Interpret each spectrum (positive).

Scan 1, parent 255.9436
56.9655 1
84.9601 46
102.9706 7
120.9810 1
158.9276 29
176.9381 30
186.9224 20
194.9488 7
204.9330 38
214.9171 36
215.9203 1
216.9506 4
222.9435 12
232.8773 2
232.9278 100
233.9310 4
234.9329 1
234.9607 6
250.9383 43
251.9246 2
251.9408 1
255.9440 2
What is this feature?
Reads as inorganic or metal-containing ion. (p = 0.80). RT = 0.2 min

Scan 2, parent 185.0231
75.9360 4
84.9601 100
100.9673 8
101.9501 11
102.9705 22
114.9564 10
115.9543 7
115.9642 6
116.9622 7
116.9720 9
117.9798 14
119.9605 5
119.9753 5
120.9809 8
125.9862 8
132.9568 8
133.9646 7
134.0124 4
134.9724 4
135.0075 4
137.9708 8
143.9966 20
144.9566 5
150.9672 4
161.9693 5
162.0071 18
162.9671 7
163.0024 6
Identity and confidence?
Reads as inorganic or metal-containing ion. (p = 0.65). RT = 0.2 min

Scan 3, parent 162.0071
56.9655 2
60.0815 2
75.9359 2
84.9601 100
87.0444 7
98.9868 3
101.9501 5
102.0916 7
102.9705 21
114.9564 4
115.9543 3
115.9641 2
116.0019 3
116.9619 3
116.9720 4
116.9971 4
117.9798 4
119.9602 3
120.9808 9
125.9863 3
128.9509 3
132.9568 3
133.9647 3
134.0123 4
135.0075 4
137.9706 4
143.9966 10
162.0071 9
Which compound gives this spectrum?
Reads as inorganic or metal-containing ion. (p = 0.80). RT = 0.2 min

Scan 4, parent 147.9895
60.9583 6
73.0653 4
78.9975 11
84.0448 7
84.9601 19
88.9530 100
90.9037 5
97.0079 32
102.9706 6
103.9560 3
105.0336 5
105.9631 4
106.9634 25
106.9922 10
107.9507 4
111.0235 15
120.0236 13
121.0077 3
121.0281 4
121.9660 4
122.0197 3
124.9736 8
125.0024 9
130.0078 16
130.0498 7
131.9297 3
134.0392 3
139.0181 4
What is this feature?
Not annotated. RT = 0.3 min

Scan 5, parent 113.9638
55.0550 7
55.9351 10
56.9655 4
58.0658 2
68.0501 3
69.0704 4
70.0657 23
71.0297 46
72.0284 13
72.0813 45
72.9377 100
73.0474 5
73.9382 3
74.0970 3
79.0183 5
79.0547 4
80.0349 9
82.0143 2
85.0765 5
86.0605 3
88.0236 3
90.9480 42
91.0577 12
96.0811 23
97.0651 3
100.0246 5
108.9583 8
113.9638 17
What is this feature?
Likely iron adduct ion: FeC2H4NO+. (p = 0.97). RT = 0.3 min

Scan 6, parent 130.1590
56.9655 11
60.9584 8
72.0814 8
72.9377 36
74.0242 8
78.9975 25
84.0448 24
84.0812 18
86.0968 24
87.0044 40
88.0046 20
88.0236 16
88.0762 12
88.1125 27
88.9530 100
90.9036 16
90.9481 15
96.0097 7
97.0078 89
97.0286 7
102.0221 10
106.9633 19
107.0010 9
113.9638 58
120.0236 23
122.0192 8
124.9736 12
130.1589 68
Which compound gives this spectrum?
Best ion formula, uncertain: C8H20N+. Some main peaks are unassigned, so the spectrum may be mixed. RT = 0.3 min

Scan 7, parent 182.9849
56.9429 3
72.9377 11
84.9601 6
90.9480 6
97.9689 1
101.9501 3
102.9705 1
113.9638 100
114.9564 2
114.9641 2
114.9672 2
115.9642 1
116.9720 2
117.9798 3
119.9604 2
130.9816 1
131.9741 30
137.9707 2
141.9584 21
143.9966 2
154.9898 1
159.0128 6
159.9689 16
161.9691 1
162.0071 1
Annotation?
Reads as inorganic or metal-containing ion. (p = 0.80). RT = 0.3 min

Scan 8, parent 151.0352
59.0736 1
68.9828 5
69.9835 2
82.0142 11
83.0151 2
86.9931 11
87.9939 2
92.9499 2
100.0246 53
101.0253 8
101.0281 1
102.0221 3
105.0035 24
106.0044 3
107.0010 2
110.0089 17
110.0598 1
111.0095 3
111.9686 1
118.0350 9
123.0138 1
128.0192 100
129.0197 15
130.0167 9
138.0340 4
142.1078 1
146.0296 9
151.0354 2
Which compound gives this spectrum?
Likely magnesium adduct ion: MgC5H7N2O2+. (p = 0.79). RT = 0.3 min

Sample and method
Organism: Homo sapiens
Acquired on: Q Exactive
Material: blood plasma
Project: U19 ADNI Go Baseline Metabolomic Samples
